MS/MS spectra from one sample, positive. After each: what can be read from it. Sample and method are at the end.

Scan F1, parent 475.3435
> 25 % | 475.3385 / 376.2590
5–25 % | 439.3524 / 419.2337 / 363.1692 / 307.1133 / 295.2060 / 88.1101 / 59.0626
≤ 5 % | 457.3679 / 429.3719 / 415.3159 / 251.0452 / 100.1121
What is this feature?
Fragments with one fitting formula: 100.1121 C6H14N+. Elutes at 69 s.

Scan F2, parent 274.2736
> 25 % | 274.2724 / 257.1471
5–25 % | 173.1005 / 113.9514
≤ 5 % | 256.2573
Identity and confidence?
Tentative composition C16H36NO2+. Elutes at 137 s.

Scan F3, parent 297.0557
> 25 % | 167.0842 [C13H11+] / 129.9686 / 128.9847
5–25 % | 165.0687 [C13H9+] / 152.0616 / 129.9871 / 116.8900 / 114.8931
≤ 5 % | 222.9882 / 166.0787 / 138.9362 / 136.9388 / 130.9790 / 96.9219
Which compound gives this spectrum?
Tentatively Modafinil acid, O=C(O)CS(=O)C(c1ccccc1)c1ccccc1 (C15H14O3S, [M+Na]+). Elutes at 23 s.
Chance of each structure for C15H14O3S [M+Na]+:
0.59 Modafinil acid, O=C(O)CS(=O)C(c1ccccc1)c1ccccc1
0.04 benzhydrylsulfinyl acetate, CC(=O)OS(=O)C(c1ccccc1)c1ccccc1
0.37 something else

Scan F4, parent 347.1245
> 25 % | 347.1234 [C17H19N2O6+ (precursor)] / 315.1330
5–25 % | 329.1497 / 329.1128 [C17H17N2O5+] / 301.1169 [C16H17N2O4+] / 287.1019 [C15H15N2O4+] / 273.1223 [C15H17N2O3+] / 255.1117 [C15H15N2O2+] / 241.0960 [C14H13N2O2+] / 227.1169 [C14H15N2O+] / 226.0852 [C14H12NO2+]
≤ 5 % | 287.1379 / 274.1064 [C15H16NO4+] / 269.0907 [C15H13N2O3+]
Which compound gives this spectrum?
Tentative composition C17H19N2O6+. Elutes at 21 s.
Chance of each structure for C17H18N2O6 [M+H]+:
0.16 O=Cc1cc(CCC(=O)O)c(Cc2[nH]c(C=O)cc2CCC(=O)O)[nH]1
0.84 something else

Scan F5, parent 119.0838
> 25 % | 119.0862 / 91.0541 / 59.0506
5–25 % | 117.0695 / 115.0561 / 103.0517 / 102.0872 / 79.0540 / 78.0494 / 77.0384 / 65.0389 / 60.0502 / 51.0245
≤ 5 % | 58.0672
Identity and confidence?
Fragments with one fitting formula: 117.0695 C9H9+, 91.0541 C7H7+, 79.0540 C6H7+, 77.0384 C6H5+. Possible markers: 91.0541 (benzyl or tropylium). Elutes at 46 s.

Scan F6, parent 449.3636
> 25 % | 449.3625 [C28H49O4+ (precursor)] / 431.3511 [C28H47O3+] / 413.3410 [C28H45O2+] / 403.3582 [C27H47O2+]
5–25 % | 395.3320 [C28H43O+] / 389.3409 [C26H45O2+] / 319.2767 / 279.2322 [C18H31O2+]
≤ 5 % | 393.0855 / 389.1963 / 385.3470 [C27H45O+] / 305.2504 / 221.1569 / 59.0673
Which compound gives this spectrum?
Ion formula C28H49O4+; adduct and structure open. A better scan would help confirm this. Elutes at 120 s.
Chance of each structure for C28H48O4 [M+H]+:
0.11 Typhasterol, CC(C)C(C)C(O)C(O)C(C)C1CCC2C3CC(=O)C4CC(O)CCC4(C)C3CCC12C
0.07 C=C(CCC(C)C1CCC2C3CC(O)C4(O)CC(O)CCC4(CO)C3CCC12C)C(C)C
0.06 CC(C)CCCC(C)C1CCC2C(CC(=O)O)C(C3(C)CCC(O)CC3=O)CCC2(C)C1
0.76 something else

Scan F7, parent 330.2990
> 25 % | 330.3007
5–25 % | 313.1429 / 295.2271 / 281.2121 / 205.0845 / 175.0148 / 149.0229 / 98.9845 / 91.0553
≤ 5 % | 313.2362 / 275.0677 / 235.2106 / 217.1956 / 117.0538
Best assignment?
Fragments with one fitting formula: 117.0538 C5H9O3+. Elutes at 46 s.

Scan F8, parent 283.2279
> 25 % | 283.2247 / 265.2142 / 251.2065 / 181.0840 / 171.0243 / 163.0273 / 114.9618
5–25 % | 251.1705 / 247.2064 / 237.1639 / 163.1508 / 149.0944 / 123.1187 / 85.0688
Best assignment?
Tentative composition C17H31O3+. Much of the strong signal is not assigned to this ion. Elutes at 48 s.

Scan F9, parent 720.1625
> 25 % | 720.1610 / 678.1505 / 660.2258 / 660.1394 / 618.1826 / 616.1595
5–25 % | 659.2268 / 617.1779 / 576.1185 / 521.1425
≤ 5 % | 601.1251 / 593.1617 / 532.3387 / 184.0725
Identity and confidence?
Losses from the precursor: C2H2O to 678.1505, C2H4O2 to 660.1394. Elutes at 119 s.

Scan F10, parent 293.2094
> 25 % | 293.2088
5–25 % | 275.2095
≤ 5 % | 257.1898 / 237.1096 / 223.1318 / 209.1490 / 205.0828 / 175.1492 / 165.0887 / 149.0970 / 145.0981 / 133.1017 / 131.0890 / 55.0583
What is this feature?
Tentative composition C16H30NaO3+. This ion alone may not settle the call. Elutes at 40 s.

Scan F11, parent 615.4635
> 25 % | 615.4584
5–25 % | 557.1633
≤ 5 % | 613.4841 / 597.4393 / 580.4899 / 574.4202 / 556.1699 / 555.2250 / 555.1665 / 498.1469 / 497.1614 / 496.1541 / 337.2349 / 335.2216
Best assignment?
Tentative composition C36H64NaO6+. This ion alone may not settle the call. Elutes at 136 s.

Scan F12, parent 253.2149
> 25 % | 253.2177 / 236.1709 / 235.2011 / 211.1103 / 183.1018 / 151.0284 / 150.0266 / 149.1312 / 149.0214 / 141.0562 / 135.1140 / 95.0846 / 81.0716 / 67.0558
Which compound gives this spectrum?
Fragments with one fitting formula: 95.0846 C7H11+. Elutes at 43 s.

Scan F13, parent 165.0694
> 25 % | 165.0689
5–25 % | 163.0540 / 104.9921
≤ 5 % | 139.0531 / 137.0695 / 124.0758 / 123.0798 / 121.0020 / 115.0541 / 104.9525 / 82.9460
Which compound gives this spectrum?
Tentative composition C13H9+. Elutes at 25 s.

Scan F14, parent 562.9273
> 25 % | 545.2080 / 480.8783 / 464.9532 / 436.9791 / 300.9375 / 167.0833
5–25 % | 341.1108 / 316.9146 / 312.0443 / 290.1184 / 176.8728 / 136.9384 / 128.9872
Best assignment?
Likely inorganic or metal-containing ion. A better scan would help confirm this. Elutes at 30 s.

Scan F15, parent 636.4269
> 25 % | 636.4252 [C32H63NO9P+ (precursor)] / 184.0723 [C5H15NO4P+]
5–25 % | 576.4267
≤ 5 % | 619.4855 / 619.1878 / 616.1743 / 575.4258 / 574.4124 / 554.2584 / 520.2580 / 477.3672 / 294.0206 / 125.0002 / 86.0965
Best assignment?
C32H63NO9P+; most likely C32H62NO9P as [M+H]+. No structure assigned. Class: Glycerophospholipids. Elutes at 134 s.

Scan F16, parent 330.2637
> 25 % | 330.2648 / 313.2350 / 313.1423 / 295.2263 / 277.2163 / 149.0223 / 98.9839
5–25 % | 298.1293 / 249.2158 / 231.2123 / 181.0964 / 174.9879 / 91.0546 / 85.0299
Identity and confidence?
Tentative composition C18H36NO4+. This ion alone may not settle the call. Elutes at 36 s.

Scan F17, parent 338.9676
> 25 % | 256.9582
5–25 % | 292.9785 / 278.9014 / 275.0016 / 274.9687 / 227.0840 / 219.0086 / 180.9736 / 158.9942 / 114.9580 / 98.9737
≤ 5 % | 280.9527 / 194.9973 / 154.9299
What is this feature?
Likely inorganic or metal-containing ion. Elutes at 6 s.

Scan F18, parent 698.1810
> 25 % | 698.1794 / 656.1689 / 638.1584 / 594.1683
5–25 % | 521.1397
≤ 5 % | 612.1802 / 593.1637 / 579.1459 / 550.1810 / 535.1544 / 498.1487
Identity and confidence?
Losses from the precursor: C2H2O to 656.1689, C2H4O2 to 638.1584. Elutes at 78 s.

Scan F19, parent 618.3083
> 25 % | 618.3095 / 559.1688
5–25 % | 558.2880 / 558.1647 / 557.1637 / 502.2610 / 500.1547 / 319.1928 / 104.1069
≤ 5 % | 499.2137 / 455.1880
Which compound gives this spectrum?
Losses from the precursor: C2H4O2 to 558.2880. Fragments with one fitting formula: 104.1069 C5H14NO+. Elutes at 75 s.

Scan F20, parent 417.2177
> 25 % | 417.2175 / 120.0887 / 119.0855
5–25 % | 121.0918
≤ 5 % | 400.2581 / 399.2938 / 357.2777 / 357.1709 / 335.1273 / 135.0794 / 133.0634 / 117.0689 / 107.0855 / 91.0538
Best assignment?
Fragments with one fitting formula: 119.0855 C9H11+. Formula candidates: C26H29N2O3+ (68% of fragment height). Elutes at 38 s.

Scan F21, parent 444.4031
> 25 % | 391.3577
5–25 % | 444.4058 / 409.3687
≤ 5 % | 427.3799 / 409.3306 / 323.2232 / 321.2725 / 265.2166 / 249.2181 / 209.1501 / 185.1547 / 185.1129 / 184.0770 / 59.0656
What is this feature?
Formula candidates: C26H54NO4+ (48% of fragment height). If C26H54NO4+: fragment formulas: 427.3799 C26H51O4+, 409.3687 C26H49O3+, 391.3577 C26H47O2+. Elutes at 140 s.

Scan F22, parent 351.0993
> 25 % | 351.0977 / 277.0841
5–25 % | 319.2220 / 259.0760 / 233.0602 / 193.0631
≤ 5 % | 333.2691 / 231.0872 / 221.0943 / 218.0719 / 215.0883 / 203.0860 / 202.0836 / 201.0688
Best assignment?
Tentative composition C19H20KO4+. This ion alone may not settle the call. Elutes at 62 s.

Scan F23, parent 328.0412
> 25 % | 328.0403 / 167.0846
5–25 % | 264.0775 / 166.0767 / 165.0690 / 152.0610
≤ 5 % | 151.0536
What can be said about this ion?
No confident match or formula. Elutes at 27 s.

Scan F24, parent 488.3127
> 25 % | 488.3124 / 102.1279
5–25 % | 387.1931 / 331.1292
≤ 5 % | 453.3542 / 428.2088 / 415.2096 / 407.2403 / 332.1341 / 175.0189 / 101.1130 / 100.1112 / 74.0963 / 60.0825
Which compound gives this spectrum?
Fragments with one fitting formula: 102.1279 C6H16N+, 100.1112 C6H14N+, 74.0963 C4H12N+. Elutes at 49 s.

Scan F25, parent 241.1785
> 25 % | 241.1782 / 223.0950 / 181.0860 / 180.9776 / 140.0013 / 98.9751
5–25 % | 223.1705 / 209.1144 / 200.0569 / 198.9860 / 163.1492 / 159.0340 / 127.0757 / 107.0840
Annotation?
Fragments with one fitting formula: 127.0757 C7H11O2+. Elutes at 35 s.

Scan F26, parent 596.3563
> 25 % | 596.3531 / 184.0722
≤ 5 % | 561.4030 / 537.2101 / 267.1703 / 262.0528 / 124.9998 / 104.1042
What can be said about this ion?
Formula candidates: C28H55NO10P+ (73% of fragment height). Elutes at 65 s.

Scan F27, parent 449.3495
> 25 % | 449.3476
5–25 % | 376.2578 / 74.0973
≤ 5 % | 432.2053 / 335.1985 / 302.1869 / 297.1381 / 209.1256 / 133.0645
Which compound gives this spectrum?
Fragments with one fitting formula: 74.0973 C4H12N+. Formula candidates: C25H45N4O3+ (75% of fragment height). Elutes at 36 s.

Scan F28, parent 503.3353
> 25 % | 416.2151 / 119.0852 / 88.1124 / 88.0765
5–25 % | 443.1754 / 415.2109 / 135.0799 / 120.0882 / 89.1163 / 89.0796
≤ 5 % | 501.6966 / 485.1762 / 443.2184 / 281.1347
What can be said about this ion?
Fragments with one fitting formula: 119.0852 C9H11+, 88.1124 C5H14N+, 88.0765 C4H10NO+. Elutes at 42 s.

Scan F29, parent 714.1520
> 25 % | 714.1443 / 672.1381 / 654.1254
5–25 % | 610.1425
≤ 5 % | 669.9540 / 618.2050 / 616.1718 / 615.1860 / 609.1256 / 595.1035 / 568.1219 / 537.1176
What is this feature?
Losses from the precursor: C2H2O to 672.1381, C2H4O2 to 654.1254. Elutes at 70 s.

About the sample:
Organism or sample type: Homo sapiens
Preparation in this study: Serum lipid extraction.
Clinical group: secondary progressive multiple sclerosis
Material: serum
Method: LC-QTOF positive mode
Data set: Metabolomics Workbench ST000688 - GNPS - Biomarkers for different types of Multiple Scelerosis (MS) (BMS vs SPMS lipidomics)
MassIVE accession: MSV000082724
